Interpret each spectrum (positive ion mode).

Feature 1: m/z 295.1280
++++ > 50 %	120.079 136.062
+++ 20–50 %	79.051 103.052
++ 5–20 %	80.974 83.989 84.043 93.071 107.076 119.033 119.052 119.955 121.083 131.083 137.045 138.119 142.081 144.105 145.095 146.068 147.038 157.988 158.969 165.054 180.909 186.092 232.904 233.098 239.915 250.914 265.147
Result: C14H19N2O5+; most likely C14H18N2O5 as [M+H]+. No structure assigned. Observed at 2.4 min.

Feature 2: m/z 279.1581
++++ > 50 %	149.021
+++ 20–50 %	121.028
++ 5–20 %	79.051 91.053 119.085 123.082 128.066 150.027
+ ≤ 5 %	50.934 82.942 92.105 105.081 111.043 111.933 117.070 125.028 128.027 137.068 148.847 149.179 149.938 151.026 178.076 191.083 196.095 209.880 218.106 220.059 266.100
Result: C16H23O4+; most likely C16H22O4 as [M+H]+. No structure assigned. Much of the strong signal is not assigned to this ion. Observed at 6.7 min.

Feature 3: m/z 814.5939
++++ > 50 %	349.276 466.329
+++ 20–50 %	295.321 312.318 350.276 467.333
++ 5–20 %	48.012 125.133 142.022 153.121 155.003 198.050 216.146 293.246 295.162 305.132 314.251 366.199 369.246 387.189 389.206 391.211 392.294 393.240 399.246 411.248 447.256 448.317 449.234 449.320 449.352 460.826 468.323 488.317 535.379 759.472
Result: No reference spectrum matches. No formula scored well. Fragments with one fitting formula: 125.133 C9H17+. Observed at 7.0 min.

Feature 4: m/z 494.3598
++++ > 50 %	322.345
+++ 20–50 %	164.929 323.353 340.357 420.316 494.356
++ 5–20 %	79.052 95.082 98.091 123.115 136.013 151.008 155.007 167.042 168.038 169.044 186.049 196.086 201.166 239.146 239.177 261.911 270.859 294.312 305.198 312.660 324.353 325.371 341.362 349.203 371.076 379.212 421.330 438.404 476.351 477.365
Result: Composition C25H53NO6P+; not identified further. Observed at 7.7 min.

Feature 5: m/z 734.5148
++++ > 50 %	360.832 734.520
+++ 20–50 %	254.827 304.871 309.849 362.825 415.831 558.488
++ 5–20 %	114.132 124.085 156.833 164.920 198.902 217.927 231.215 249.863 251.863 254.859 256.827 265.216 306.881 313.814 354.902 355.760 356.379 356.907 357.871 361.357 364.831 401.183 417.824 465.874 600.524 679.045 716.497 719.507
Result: Tentative composition C40H73NNaO9+. This ion alone may not settle the call. Much of the strong signal is not assigned to this ion. Observed at 9.6 min.

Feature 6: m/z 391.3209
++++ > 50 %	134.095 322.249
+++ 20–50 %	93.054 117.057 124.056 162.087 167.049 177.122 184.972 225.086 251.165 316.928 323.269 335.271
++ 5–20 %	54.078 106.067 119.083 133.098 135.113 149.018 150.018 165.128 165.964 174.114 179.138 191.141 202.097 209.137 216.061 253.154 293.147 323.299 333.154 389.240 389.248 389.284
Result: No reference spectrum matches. No formula scored well. Fragments with one fitting formula: 165.128 C11H17O+, 135.113 C5H15N2O2+, 93.054 C3H9O3+. Observed at 9.8 min.

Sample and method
Source given for the study: Porites
Mass spectrometer: maXis
Sample: method: maXis QTOF
Title: Coral Interface Metabolomics
